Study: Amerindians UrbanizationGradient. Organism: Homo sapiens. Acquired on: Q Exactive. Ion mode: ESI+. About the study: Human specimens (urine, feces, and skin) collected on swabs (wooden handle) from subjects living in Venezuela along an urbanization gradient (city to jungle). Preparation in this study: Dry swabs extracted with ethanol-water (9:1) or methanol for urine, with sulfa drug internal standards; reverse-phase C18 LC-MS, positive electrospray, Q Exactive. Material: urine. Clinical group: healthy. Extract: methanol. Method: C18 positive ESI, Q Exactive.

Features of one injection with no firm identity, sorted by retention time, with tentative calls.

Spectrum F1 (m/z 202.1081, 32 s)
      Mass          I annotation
   70.0655        462   C4H8N+
   84.9599        376
   86.0966        260  C5H12N+
  100.0759        269 C5H10NO+
  114.0915        341 C6H12NO+ (loss of C3H4O3)
  124.0759        377 C7H10NO+ (loss of C2H6O3)
  127.0391        433 C6H7O3+ (loss of C3H9NO)
  132.9693        344
  156.1386        999
  184.0970        520 C9H14NO3+ (loss of H2O)
Annotation?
Tentative composition C9H16NO4+. Confidence 0.57.

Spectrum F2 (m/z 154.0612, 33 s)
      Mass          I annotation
   72.9375         95
   90.9478         43
  112.0506        999 C4H6N3O+ (loss of C2H2O)
  113.9637        199
  131.9743        105
  136.0394         40
  154.0613         46 C6H8N3O2+ (precursor)
Identity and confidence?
Tentatively N-(2-oxo-1H-pyrimidin-6-yl)acetamide, CC(=O)Nc1ccnc(=O)[nH]1 (C6H7N3O2, [M+H]+). Confidence 0.50.
Structure candidates for C6H7N3O2 [M+H]+, most likely first: N-(2-oxo-1H-pyrimidin-6-yl)acetamide, CC(=O)Nc1ccnc(=O)[nH]1 (50%); none of these (50%)

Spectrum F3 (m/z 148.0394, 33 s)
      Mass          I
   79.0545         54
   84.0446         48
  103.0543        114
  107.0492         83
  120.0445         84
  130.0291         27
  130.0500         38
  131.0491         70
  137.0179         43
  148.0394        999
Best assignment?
Likely formula C8H5NO2 ([M+H]+, ion C8H6NO2+).

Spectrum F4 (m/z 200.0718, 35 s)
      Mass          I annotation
  100.0758        861 C5H10NO+ (loss of C2H5NaOS)
  125.0234        559
  128.1071        198 C7H14NO+ (loss of HNaOS)
  136.0734        996 C6H11NNaO+ (loss of CH4OS)
  140.0706        489
  154.0861        282
  157.0973        209
  182.0813        179
  182.1174        236
  200.0717        999 C7H15NNaO2S+ (precursor)
Which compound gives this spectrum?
Likely formula C7H15NO2S ([M+Na]+, ion C7H15NNaO2S+). Another ion of the same compound would help confirm this. Confidence 0.89.

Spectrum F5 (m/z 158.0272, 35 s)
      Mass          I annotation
   70.0655         84 C4H8N+ (loss of C2O2S)
   98.0601        205 C5H8NO+ (loss of COS)
  112.0216         51 C5H6NS+ (loss of CH2O2)
  112.0758         77
  112.1121         82
  113.0294         64
  116.0706         25
  140.0166         14 C6H6NOS+ (loss of H2O)
  140.0706        130
  158.0272        999 C6H8NO2S+ (precursor)
What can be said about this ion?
Tentative composition C6H8NO2S+. Confidence 0.66.
Structure candidates for C6H7NO2S [M+H]+, most likely first: Cc1ncsc1CC(=O)O (21%); none of these (79%)

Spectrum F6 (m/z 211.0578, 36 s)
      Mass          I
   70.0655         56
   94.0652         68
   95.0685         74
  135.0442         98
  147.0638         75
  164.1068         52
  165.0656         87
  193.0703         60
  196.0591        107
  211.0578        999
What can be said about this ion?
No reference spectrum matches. Formula: undetermined.

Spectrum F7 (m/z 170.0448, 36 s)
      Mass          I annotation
   94.0289        131 C5H4NO+ (loss of C2H4O3)
   95.0128        999 C5H3O2+ from *C(=O)c1ccco1
  100.0758         60
  124.0394        417 C6H6NO2+ (loss of CH2O2)
  124.0870         40
  152.0343         42 C7H6NO3+ (loss of H2O)
Annotation?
Likely N-(2-furoyl)glycine, O=C(O)CNC(=O)c1ccco1 (C7H7NO4, [M+H]+). Likely class: Carboxylic acids and derivatives. Confidence 0.81.
Structure candidates for C7H7NO4 [M+H]+, most likely first: N-(2-furoyl)glycine, O=C(O)CNC(=O)c1ccco1 (81%); none of these (19%)

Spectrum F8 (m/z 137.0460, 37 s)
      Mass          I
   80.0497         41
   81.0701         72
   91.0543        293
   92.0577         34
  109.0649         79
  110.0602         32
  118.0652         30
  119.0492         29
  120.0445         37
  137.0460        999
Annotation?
Likely formula C5H4N4O ([M+H]+, ion C5H5N4O+).

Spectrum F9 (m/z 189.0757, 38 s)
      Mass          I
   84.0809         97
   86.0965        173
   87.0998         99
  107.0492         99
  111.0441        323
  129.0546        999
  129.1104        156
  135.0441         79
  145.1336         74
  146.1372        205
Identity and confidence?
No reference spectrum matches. Formula: undetermined. Losses from the precursor: C2H4O2 to 129.0546. By mass alone: 84.0809 C5H10N+.

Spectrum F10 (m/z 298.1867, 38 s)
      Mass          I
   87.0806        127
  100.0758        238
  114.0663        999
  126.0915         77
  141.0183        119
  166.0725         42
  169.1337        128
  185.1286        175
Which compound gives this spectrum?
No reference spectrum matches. Formula: undetermined. By mass alone: 87.0806 C5H11O+.

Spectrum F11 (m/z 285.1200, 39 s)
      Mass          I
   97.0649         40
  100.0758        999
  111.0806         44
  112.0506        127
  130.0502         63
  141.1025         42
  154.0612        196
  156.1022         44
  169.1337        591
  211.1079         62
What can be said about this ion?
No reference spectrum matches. Formula candidates: C11H17N4O5+ (92% of fragment height). If right, neutral C11H16N4O5, [M+H]+. Assuming C11H17N4O5+: fragment formulas: 211.1079 C10H15N2O3+, 169.1337 C9H17N2O+, 156.1022 C8H14NO2+, 154.0612 C6H8N3O2+, 141.1025 C7H13N2O+, 130.0502 C5H8NO3+, 112.0506 C4H6N3O+, 111.0806 C7H11O+, 100.0758 C5H10NO+, 97.0649 C6H9O+.

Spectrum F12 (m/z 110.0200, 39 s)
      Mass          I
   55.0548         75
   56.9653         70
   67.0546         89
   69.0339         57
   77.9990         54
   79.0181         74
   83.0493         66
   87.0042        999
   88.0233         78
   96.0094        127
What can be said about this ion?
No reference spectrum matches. Formula: undetermined.

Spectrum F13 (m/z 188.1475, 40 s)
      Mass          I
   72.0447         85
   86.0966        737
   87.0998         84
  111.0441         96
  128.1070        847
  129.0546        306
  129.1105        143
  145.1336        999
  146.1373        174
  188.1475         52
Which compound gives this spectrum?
Likely formula C9H18N2O2 ([M+H]+, ion C9H19N2O2+). Likely class: Carboxylic acids and derivatives. What was isolated is the M+1 isotope of that ion. Confidence 0.89.

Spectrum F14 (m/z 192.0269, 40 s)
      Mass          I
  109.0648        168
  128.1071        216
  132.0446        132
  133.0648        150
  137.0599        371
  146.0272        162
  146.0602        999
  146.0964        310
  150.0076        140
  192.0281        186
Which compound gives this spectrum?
The ion is C7H7NNaO4+. Another ion of the same compound would help confirm this. Much of the strong signal is not assigned to this ion.

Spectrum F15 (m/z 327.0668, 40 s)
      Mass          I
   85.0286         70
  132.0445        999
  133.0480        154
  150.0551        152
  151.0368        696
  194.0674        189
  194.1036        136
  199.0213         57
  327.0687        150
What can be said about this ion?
The ion is C12H16NaO9+. A better scan would help confirm this. Much of the strong signal is not assigned to this ion.

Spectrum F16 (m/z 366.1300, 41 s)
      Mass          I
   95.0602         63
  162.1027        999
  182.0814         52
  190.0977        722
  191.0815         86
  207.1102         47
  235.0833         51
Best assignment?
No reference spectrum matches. Formula candidates: C16H20N3O7+ (93% of fragment height). If right, neutral C16H19N3O7, [M+H]+. Assuming C16H20N3O7+: main product ions: 191.0815 C10H11N2O2+, 190.0977 C10H12N3O+, 182.0814 C9H12NO3+, 162.1027 C9H12N3+, 95.0602 C5H7N2+. Losses from the precursor: C6H8O6 to 190.0977.

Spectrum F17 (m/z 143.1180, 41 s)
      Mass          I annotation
   56.9653         61
   79.0181         81
   84.9599        392
   95.0128         66
   97.0649        177 C6H9O+ (loss of CH6N2)
   98.0602        122 C5H8NO+ (loss of C2H7N)
  102.9703        112
  125.0598         75
  126.0914        999 C7H12NO+ (loss of NH3)
  143.1178         85 C7H15N2O+ (precursor)
Identity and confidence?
Likely formula C7H14N2O ([M+H]+, ion C7H15N2O+). Confidence 0.70.

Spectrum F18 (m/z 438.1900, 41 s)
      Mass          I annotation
  144.0809        510 C10H10N+
  156.0809        870 C11H10N+
  183.0917        792 C12H11N2+
  184.0758        243 C12H10NO+
  258.1118        332 C15H16NO3+
  259.1073        266 C14H15N2O3+
  261.1234        393 C14H17N2O3+
  263.0521        417 C8H11N2O8+
  276.1230        250 C15H18NO4+
  300.1336        999 C16H18N3O3+
Best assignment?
Likely formula C20H27N3O8 ([M+H]+, ion C20H28N3O8+). A better scan would help confirm this. Confidence 0.76.

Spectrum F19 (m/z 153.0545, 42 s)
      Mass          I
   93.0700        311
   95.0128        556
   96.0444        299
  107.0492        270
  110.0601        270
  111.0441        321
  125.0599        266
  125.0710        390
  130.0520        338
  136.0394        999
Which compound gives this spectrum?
The ion is C8H9O3+. Much of the strong signal is not assigned to this ion.

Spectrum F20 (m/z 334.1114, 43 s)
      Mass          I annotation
   85.0286        258  C4H5O2+
   86.0966        150  C5H12N+
  104.0530         84
  134.0964        100  C9H12N+
  137.0598        197  C8H9O2+
  185.0558         76 C7H9N2O4+
  202.0700        999 C7H9N5NaO+
  203.0654         72
  243.1345         84
  334.1122        314 C12H17N5NaO5+ (precursor)
Best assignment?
Likely formula C12H17N5O5 ([M+Na]+, ion C12H17N5NaO5+). Confidence 0.73.
Structure candidates for C12H17N5O5 [M+Na]+, most likely first: N2,N2-Dimethylguanosine, CN(C)c1nc2c(ncn2C2OC(CO)C(O)C2O)c(=O)[nH]1 (22%); none of these (78%)

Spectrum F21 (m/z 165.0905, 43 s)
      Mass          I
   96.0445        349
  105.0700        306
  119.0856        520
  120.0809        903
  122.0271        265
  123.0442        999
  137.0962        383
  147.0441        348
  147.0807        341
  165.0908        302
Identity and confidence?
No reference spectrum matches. Formula: undetermined. Losses from the precursor: H2O to 147.0807, CO to 137.0962, C3H6 to 123.0442, CH2O2 to 119.0856. By mass alone: 120.0809 C8H10N+, 119.0856 C9H11+, 105.0700 C8H9+. Commonly read as 120.0809 (phenylalanine immonium), though other structures fit.

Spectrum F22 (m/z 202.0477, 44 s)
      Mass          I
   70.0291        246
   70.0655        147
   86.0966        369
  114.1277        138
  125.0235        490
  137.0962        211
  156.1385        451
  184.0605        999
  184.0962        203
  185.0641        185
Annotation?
Tentative composition C9H9NNaO3+. Another ion of the same compound would help confirm this. Much of the strong signal is not assigned to this ion.

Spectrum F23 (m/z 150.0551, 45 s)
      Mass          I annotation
   91.0543         43 C7H7+ (loss of CHNO2)
   95.0492         48 C6H7O+ (loss of C2HNO)
  105.0336        111 C7H5O+ (loss of CH3NO)
  105.0699         66
  122.0193         75
  122.0601         90 C7H8NO+ (loss of CO)
  123.0805         51
  132.0445        999 C8H6NO+ (loss of H2O)
  133.0479         48
  150.0551        709 C8H8NO2+ (precursor)
Which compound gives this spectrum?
Likely formula C8H7NO2 ([M+H]+, ion C8H8NO2+). Confidence 0.85.

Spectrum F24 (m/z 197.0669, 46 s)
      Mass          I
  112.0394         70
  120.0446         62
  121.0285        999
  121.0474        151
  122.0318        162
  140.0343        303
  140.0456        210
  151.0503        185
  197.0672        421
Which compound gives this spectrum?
Likely formula C7H8N4O3 ([M+H]+, ion C7H9N4O3+).

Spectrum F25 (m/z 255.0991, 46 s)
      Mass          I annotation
   81.0337        132   C5H5O+
   84.0446        398  C4H6NO+
   84.0810        111  C5H10N+
  105.0336        460   C7H5O+
  109.0285        523  C6H5O2+
  126.0551        181 C6H8NO2+
  130.0500        999 C5H8NO3+
  148.1122        453 C10H14N+
  175.1231        519
  209.0962        629
What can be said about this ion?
Tentative composition C11H15N2O5+. A better scan would help confirm this. Confidence 0.64.

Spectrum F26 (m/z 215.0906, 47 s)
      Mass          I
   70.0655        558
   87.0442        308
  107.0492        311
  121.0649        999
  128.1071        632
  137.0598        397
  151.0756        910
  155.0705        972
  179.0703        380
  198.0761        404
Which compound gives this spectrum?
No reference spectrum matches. Formula: undetermined. Losses from the precursor: 2 H2O to 179.0703, C2H4O2 to 155.0705, CH2O2 + H2O to 151.0756. By mass alone: 87.0442 C4H7O2+, 70.0655 C4H8N+. Commonly read as 70.0655 (proline immonium), though other structures fit.

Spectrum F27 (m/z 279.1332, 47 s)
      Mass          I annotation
   70.0655         78   C4H8N+
   86.0602        108  C4H8NO+
  116.0707        398 C5H10NO2+
  120.0809        879  C8H10N+
  132.0656        999 C5H10NO3+
  136.0758        390 C8H10NO+
  279.1337        195 C14H19N2O4+ (precursor)
Best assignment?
[M+H]+ of C14H18N2O4; probably tyrosyl-proline, NC(Cc1ccc(O)cc1)C(=O)N1CCCC1C(=O)O or a near isomer. Likely class: Carboxylic acids and derivatives. Confidence 0.70.
Structure candidates for C14H18N2O4 [M+H]+, most likely first: tyrosyl-proline, NC(Cc1ccc(O)cc1)C(=O)N1CCCC1C(=O)O (32%); NC(Cc1ccccc1)C(=O)N1CC(O)CC1C(=O)O (12%); none of these (56%)

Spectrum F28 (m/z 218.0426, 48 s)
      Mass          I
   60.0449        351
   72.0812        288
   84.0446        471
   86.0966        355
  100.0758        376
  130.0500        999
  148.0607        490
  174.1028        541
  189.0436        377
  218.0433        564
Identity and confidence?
Tentative composition C9H9NNaO4+. Another ion of the same compound would help confirm this.

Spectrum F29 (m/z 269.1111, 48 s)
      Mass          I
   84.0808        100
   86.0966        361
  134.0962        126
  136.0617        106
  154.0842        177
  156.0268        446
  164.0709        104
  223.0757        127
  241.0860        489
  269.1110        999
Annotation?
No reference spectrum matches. Formula: undetermined. By mass alone: 134.0962 C9H12N+, 86.0966 C5H12N+, 84.0808 C5H10N+. Commonly read as 86.0966 (leucine or isoleucine immonium), 84.0808 (lysine or pipecolate immonium), though other structures fit.

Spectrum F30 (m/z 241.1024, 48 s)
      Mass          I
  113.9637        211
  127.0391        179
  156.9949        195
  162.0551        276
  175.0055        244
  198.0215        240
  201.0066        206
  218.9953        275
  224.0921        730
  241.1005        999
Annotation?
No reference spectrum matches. Formula: undetermined.

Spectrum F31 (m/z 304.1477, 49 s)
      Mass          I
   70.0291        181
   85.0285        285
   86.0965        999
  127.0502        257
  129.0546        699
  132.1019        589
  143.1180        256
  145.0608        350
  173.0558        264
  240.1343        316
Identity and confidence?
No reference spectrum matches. Formula: undetermined. By mass alone: 86.0965 C5H12N+, 85.0285 C4H5O2+, 70.0291 C3H4NO+. Commonly read as 86.0965 (leucine or isoleucine immonium), though other structures fit.

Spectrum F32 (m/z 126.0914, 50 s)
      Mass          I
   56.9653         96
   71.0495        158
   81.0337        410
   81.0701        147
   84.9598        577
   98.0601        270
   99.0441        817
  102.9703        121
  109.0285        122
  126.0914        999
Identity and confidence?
The ion is C7H12NO+.

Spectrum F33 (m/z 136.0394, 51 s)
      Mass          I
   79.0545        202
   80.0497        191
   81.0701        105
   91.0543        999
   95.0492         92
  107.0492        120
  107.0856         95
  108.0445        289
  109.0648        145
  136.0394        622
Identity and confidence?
The ion is C7H6NO2+.

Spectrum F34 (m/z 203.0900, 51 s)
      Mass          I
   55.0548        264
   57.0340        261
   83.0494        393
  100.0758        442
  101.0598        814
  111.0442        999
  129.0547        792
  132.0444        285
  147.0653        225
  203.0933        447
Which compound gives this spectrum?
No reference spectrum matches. Formula: undetermined. By mass alone: 83.0494 C5H7O+, 57.0340 C3H5O+, 55.0548 C4H7+.
